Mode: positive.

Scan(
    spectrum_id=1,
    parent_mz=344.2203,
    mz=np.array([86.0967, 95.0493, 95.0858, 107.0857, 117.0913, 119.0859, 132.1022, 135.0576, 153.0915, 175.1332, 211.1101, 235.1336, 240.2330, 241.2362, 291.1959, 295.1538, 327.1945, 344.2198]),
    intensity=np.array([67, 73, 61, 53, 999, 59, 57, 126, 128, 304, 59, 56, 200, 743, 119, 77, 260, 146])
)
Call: Losses from the precursor: NH3 to 327.1945. Low-mass fragments fit 153.0915 C9H13O2+, 132.1022 C6H14NO2+, 119.0859 C9H11+, 117.0913 C6H13O2+, 107.0857 C8H11+, 95.0858 C7H11+, 95.0493 C6H7O+, 86.0967 C5H12N+. Observed at 8.3 min.

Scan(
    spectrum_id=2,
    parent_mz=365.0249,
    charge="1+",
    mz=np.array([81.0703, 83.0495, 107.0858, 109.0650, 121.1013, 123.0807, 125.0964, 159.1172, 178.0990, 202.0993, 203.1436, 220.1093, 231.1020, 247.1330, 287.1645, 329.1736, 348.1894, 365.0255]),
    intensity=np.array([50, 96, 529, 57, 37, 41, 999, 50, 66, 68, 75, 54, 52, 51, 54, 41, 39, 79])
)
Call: Low-mass fragments fit 159.1172 C12H15+, 125.0964 C8H13O+, 109.0650 C7H9O+, 107.0858 C8H11+, 83.0495 C5H7O+, 81.0703 C6H9+. Formula candidates: C14H14BrN4O3+, score 0.11; C17H14ClO5S+, score 0.10. Observed at 8.3 min.

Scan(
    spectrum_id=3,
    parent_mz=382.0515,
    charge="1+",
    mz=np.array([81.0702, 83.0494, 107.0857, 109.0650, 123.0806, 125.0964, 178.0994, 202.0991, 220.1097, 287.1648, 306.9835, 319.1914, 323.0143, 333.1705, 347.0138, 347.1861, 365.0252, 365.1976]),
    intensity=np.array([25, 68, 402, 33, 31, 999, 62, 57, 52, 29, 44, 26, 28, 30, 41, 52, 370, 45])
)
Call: Losses from the precursor: NH3 to 365.0252. Low-mass fragments fit 125.0964 C8H13O+, 107.0857 C8H11+, 83.0494 C5H7O+. Formula candidates: C17H17ClNO5S+, score 0.42. Observed at 8.3 min.

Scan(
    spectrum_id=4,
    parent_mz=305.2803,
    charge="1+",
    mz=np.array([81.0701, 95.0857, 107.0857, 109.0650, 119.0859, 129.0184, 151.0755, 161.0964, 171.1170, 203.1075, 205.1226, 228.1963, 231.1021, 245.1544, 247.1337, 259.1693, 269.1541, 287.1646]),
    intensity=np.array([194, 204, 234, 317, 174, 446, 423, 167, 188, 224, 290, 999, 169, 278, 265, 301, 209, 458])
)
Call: Low-mass fragments fit 95.0857 C7H11+, 81.0701 C6H9+. Observed at 8.4 min.

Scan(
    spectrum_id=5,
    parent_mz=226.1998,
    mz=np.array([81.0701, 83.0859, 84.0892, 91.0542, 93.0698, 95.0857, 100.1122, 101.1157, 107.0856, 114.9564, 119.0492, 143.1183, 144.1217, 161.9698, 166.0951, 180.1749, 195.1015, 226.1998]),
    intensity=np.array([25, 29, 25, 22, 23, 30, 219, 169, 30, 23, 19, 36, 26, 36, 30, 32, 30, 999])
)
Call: Tentatively Dicyclohexylurea, O=C(NC1CCCCC1)NC1CCCCC1 (C13H24N2O, [M+H]+). The selected precursor is its M+1 isotope peak. Observed at 8.4 min.

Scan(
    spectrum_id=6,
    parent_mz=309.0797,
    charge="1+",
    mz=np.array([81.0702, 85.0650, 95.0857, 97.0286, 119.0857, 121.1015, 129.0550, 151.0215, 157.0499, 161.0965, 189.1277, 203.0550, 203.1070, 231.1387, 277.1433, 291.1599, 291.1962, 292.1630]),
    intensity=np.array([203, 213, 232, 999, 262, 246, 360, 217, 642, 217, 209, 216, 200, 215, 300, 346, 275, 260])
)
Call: Ion formula probably C15H17O5S+. Observed at 8.4 min.
Peak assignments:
- 81.0702 C6H9+
- 85.0650 C5H9O+
- 95.0857 C7H11+
- 97.0286 C5H5O2+
- 119.0857 C9H11+
- 121.1015 C9H13+
- 129.0550 C6H9O3+
- 151.0215 C8H7OS+
- 157.0499 C7H9O4+
- 161.0965 C11H13O+
- 189.1277 C13H17O+
- 203.1070 C13H15O2+

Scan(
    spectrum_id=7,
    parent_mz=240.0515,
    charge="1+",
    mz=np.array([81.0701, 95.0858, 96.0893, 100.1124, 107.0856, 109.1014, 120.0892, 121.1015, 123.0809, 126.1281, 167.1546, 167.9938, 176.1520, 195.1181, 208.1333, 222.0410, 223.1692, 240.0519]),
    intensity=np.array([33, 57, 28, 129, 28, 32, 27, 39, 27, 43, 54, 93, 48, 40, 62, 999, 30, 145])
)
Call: Ion formula probably C11H14NOS2+. This spectrum alone may not be enough to confirm it. Observed at 8.5 min.
Peak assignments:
- 95.0858 C7H11+
- 167.9938 C7H6NS2+
- 222.0410 C11H12NS2+
- 240.0519 C11H14NOS2+ (precursor)
Possible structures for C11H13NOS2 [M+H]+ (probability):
- 12% 3-(1,3-benzothiazol-2-ylsulfanyl)butan-2-ol, CC(O)C(C)Sc1nc2ccccc2s1
- 8% 1-(1,3-benzothiazol-2-ylsulfanyl)butan-2-ol, CCC(O)CSc1nc2ccccc2s1
- 4% 1-(1,3-benzothiazol-2-ylsulfanyl)-2-methylpropan-2-ol, CC(C)(O)CSc1nc2ccccc2s1
- 76% something else

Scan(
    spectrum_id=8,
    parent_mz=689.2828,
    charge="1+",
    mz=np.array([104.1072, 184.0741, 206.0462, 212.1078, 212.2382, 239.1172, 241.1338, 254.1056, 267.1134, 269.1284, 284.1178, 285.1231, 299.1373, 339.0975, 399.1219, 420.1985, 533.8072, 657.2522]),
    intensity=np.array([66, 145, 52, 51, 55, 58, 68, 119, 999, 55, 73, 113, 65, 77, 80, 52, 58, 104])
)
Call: Ion formula probably C36H41N4O10+. Observed at 8.5 min.
Peak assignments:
- 104.1072 C5H14NO+
- 212.1078 C14H14NO+
- 212.2382 C14H30N+
- 241.1338 C15H17N2O+
- 254.1056 C15H14N2O2+•
- 267.1134 C16H15N2O2+
- 269.1284 C16H17N2O2+
- 284.1178 C19H14N3+
- 285.1231 C16H17N2O3+
- 339.0975 C18H15N2O5+
- 420.1985 C17H30N3O9+

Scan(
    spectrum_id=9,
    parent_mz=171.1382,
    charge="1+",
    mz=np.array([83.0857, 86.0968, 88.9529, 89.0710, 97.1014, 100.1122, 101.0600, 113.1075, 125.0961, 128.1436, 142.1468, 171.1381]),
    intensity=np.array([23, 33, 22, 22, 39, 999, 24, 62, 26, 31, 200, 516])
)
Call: Likely formula C10H18O2 ([M+H]+, ion C10H19O2+). Much of the strong signal is not assigned to this ion. Observed at 8.5 min.

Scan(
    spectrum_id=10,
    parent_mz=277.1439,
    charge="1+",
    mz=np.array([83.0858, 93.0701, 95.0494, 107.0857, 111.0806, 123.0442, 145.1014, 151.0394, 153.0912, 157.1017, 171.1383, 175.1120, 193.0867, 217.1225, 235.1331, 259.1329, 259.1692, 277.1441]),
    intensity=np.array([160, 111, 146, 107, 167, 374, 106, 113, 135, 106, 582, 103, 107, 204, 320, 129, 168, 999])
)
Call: The ion is C16H21O4+. Observed at 8.7 min.
Peak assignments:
- 83.0858 C6H11+
- 93.0701 C7H9+
- 95.0494 C6H7O+
- 107.0857 C8H11+
- 111.0806 C7H11O+
- 123.0442 C7H7O2+
- 145.1014 C11H13+
- 151.0394 C8H7O3+
- 153.0912 C9H13O2+
- 157.1017 C12H13+
- 175.1120 C12H15O+
- 193.0867 C11H13O3+
- 217.1225 C14H17O2+
- 235.1331 C14H19O3+
- 259.1329 C16H19O3+
- 277.1441 C16H21O4+ (precursor)

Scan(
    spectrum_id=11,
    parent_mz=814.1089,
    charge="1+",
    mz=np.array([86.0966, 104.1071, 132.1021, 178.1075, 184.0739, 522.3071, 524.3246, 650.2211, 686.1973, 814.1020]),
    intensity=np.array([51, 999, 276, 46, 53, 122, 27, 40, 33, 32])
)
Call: Low-mass fragments fit 132.1021 C6H14NO2+, 104.1071 C5H14NO+, 86.0966 C5H12N+. Possible markers: 104.1071 (choline). Observed at 8.7 min.

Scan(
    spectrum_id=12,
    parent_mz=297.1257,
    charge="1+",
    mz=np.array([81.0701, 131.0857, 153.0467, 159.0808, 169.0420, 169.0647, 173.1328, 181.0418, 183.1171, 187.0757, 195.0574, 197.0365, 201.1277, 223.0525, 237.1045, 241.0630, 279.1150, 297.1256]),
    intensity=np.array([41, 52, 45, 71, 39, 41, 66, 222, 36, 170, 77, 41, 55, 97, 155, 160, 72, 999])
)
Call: Ion formula probably C16H22ClO3+. Observed at 8.7 min.
Peak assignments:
- 81.0701 C6H9+
- 131.0857 C10H11+
- 153.0467 C9H10Cl+
- 159.0808 C11H11O+
- 169.0420 C9H10ClO+
- 173.1328 C13H17+
- 181.0418 C10H10ClO+
- 183.1171 C14H15+
- 195.0574 C11H12ClO+
- 197.0365 C10H10ClO2+
- 201.1277 C14H17O+
- 223.0525 C12H12ClO2+
- 237.1045 C14H18ClO+
- 241.0630 C12H14ClO3+
- 279.1150 C16H20ClO2+
- 297.1256 C16H22ClO3+ (precursor)

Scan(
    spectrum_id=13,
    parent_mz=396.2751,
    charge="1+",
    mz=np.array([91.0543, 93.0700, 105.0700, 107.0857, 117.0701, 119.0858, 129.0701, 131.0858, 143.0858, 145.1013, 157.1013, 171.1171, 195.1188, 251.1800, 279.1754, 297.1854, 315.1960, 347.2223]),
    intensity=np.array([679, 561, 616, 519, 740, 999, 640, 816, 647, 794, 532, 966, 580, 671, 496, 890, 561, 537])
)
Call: Likely formula C22H34O5 ([M+NH4]+, ion C22H38NO5+). Observed at 8.8 min.
Peak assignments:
- 91.0543 C7H7+
- 93.0700 C7H9+
- 105.0700 C8H9+
- 107.0857 C8H11+
- 117.0701 C9H9+
- 119.0858 C9H11+
- 129.0701 C10H9+
- 131.0858 C10H11+
- 143.0858 C11H11+
- 145.1013 C11H13+
- 157.1013 C12H13+
- 171.1171 C13H15+
- 251.1800 C19H23+
- 279.1754 C20H23O+
- 297.1854 C20H25O2+
- 315.1960 C20H27O3+
- 347.2223 C21H31O4+

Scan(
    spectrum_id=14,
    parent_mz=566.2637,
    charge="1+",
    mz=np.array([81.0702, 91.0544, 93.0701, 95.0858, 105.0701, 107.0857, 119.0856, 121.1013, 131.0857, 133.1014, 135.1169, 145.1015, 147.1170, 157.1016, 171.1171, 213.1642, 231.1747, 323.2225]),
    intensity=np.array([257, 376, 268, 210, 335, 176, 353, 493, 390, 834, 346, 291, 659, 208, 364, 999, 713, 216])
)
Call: A weak lead: SQMG 16:4, C25H40O11S, [M+NH4]+. Observed at 8.8 min.
Peak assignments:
- 81.0702 C6H9+
- 91.0544 C7H7+
- 93.0701 C7H9+
- 95.0858 C7H11+
- 105.0701 C8H9+
- 107.0857 C8H11+
- 119.0856 C9H11+
- 121.1013 C9H13+
- 131.0857 C10H11+
- 133.1014 C10H13+
- 135.1169 C10H15+
- 145.1015 C11H13+
- 147.1170 C11H15+
- 157.1016 C12H13+
- 171.1171 C13H15+
- 213.1642 C16H21+
- 231.1747 C16H23O+
- 323.2225 C19H31O4+

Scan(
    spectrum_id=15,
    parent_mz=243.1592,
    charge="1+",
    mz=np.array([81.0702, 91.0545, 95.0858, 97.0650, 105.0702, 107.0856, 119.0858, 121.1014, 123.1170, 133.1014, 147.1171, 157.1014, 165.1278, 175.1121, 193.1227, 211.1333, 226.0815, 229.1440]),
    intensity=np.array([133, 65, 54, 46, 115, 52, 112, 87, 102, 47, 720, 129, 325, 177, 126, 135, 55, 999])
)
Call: A weak lead: FA 12:2;O2 methyl ester, C13H22O4, [M+H]+. Observed at 8.8 min.
Peak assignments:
- 81.0702 C6H9+
- 91.0545 C7H7+
- 95.0858 C7H11+
- 97.0650 C6H9O+
- 105.0702 C8H9+
- 107.0856 C8H11+
- 119.0858 C9H11+
- 121.1014 C9H13+
- 123.1170 C9H15+
- 133.1014 C10H13+
- 147.1171 C11H15+
- 157.1014 C12H13+
- 165.1278 C11H17O+
- 175.1121 C12H15O+
- 193.1227 C12H17O2+
- 211.1333 C12H19O3+
- 229.1440 C12H21O4+

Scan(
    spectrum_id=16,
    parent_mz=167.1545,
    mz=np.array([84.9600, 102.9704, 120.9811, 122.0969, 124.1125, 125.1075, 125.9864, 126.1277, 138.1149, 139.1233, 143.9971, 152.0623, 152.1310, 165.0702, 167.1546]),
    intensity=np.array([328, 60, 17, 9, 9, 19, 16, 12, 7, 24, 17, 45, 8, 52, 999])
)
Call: Ion formula probably C10H19N2+. This spectrum alone may not be enough to confirm it. Observed at 8.9 min.

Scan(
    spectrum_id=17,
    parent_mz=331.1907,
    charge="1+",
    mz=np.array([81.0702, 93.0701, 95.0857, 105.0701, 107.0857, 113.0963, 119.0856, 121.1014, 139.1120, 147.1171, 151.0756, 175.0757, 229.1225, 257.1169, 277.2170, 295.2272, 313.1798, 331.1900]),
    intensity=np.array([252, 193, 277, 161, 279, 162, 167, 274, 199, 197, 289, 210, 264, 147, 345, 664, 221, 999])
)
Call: The ion is C20H27O4+. Observed at 8.9 min.
Peak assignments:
- 81.0702 C6H9+
- 93.0701 C7H9+
- 95.0857 C7H11+
- 105.0701 C8H9+
- 107.0857 C8H11+
- 113.0963 C7H13O+
- 119.0856 C9H11+
- 121.1014 C9H13+
- 139.1120 C9H15O+
- 147.1171 C11H15+
- 151.0756 C9H11O2+
- 175.0757 C11H11O2+
- 229.1225 C15H17O2+
- 257.1169 C16H17O3+
- 313.1798 C20H25O3+
- 331.1900 C20H27O4+ (precursor)

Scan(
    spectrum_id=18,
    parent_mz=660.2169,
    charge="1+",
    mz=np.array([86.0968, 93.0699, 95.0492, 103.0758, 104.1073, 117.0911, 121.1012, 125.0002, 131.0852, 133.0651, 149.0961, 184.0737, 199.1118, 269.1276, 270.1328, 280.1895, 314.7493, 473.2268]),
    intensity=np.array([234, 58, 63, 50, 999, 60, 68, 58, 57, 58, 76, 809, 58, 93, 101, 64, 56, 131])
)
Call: Low-mass fragments fit 149.0961 C10H13O+, 121.1012 C9H13+, 117.0911 C6H13O2+, 104.1073 C5H14NO+, 103.0758 C5H11O2+, 95.0492 C6H7O+, 93.0699 C7H9+, 86.0968 C5H12N+. Possible markers: 104.1073 (choline). Observed at 8.9 min.

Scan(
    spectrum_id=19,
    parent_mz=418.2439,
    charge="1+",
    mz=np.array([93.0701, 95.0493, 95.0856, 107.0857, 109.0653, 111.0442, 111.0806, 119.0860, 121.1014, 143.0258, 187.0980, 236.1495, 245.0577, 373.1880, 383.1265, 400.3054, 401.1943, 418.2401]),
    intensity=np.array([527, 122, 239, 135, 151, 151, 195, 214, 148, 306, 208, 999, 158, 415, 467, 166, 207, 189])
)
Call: Ion formula probably C20H36NO8+. Observed at 9.0 min.
Peak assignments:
- 93.0701 C7H9+
- 95.0493 C6H7O+
- 95.0856 C7H11+
- 107.0857 C8H11+
- 109.0653 C7H9O+
- 111.0442 C6H7O2+
- 111.0806 C7H11O+
- 119.0860 C9H11+
- 121.1014 C9H13+
- 236.1495 C10H22NO5+
- 418.2401 C20H36NO8+ (precursor)

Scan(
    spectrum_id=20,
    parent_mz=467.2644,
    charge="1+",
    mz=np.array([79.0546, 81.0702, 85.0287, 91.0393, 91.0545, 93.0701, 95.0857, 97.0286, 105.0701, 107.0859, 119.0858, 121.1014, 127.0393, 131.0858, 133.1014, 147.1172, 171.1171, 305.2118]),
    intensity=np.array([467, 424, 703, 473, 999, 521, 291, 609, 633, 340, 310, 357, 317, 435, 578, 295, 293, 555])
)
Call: Likely the lipid MGMG 16:4 (C25H40O9, [M+H-H2O]+). Observed at 9.0 min.
Peak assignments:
- 79.0546 C6H7+
- 81.0702 C6H9+
- 85.0287 C4H5O2+
- 91.0393 C3H7O3+
- 91.0545 C7H7+
- 93.0701 C7H9+
- 95.0857 C7H11+
- 97.0286 C5H5O2+
- 105.0701 C8H9+
- 107.0859 C8H11+
- 119.0858 C9H11+
- 121.1014 C9H13+
- 127.0393 C6H7O3+
- 131.0858 C10H11+
- 133.1014 C10H13+
- 147.1172 C11H15+
- 171.1171 C13H15+
- 305.2118 C19H29O3+

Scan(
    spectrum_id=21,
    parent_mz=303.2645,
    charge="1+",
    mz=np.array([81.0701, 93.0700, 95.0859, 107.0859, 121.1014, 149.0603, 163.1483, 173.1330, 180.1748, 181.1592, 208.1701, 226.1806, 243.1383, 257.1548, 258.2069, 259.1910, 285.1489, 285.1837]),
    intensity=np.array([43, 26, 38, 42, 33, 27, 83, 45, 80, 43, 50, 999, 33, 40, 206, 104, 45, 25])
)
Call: Ion formula probably C16H35N2O3+. Observed at 9.0 min.
Peak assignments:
- 81.0701 C6H9+
- 107.0859 C8H11+
- 163.1483 C12H19+
- 208.1701 C13H22NO+
- 226.1806 C13H24NO2+
- 258.2069 C14H28NO3+

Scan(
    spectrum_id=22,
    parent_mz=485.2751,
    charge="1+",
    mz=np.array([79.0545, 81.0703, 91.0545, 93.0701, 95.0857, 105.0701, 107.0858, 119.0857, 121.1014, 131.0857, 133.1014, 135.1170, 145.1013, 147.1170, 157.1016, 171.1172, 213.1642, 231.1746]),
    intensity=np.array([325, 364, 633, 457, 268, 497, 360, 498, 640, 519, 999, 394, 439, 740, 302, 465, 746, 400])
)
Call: A weak lead: MGMG 16:4, C25H40O9, [M+H]+. Observed at 9.0 min.
Peak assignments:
- 79.0545 C6H7+
- 81.0703 C6H9+
- 91.0545 C7H7+
- 93.0701 C7H9+
- 95.0857 C7H11+
- 105.0701 C8H9+
- 107.0858 C8H11+
- 119.0857 C9H11+
- 121.1014 C9H13+
- 131.0857 C10H11+
- 133.1014 C10H13+
- 135.1170 C10H15+
- 145.1013 C11H13+
- 147.1170 C11H15+
- 157.1016 C12H13+
- 171.1172 C13H15+
- 213.1642 C16H21+
- 231.1746 C16H23O+

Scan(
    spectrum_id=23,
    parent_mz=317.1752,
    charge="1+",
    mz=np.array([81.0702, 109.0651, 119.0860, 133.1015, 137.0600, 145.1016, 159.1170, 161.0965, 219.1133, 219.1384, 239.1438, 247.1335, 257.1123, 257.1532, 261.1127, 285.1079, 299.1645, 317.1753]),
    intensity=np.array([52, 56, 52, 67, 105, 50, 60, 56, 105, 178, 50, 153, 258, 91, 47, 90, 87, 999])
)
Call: The ion is C19H25O4+. Observed at 9.0 min.
Peak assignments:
- 81.0702 C6H9+
- 109.0651 C7H9O+
- 119.0860 C9H11+
- 133.1015 C10H13+
- 137.0600 C8H9O2+
- 145.1016 C11H13+
- 159.1170 C12H15+
- 161.0965 C11H13O+
- 219.1384 C14H19O2+
- 239.1438 C17H19O+
- 247.1335 C15H19O3+
- 257.1532 C17H21O2+
- 261.1127 C15H17O4+
- 299.1645 C19H23O3+
- 317.1753 C19H25O4+ (precursor)

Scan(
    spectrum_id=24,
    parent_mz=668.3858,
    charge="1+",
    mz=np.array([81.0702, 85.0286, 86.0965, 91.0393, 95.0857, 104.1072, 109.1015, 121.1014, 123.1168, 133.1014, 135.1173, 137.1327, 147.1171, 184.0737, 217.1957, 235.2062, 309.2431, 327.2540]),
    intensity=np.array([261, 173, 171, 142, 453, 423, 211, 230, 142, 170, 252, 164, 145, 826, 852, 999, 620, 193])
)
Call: Low-mass fragments fit 147.1171 C11H15+, 137.1327 C10H17+, 135.1173 C10H15+, 133.1014 C10H13+, 123.1168 C9H15+, 121.1014 C9H13+, 109.1015 C8H13+, 104.1072 C5H14NO+, 95.0857 C7H11+, 91.0393 C3H7O3+, 86.0965 C5H12N+, 85.0286 C4H5O2+, 81.0702 C6H9+. Possible markers: 104.1072 (choline). Observed at 9.1 min.

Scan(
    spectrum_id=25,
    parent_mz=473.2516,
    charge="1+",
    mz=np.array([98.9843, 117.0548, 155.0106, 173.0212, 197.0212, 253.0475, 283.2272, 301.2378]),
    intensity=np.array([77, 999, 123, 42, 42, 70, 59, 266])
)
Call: A weak lead: LPG 14:0;O, C20H41O10P, [M+H]+. Observed at 9.1 min.
Peak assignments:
- 98.9843 H4O4P+
- 117.0548 C5H9O3+
- 155.0106 C3H8O5P+
- 173.0212 C3H10O6P+
- 197.0212 C5H10O6P+
- 253.0475 C8H14O7P+
- 283.2272 C17H31O3+
- 301.2378 C17H33O4+

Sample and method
Source given for the study: Ocean Environmental Samples
Mass spectrometer: Q Exactive
Method: Q Exactive
Data set: 220420 EcoHABMBARI0421 EnvMetabOrbi
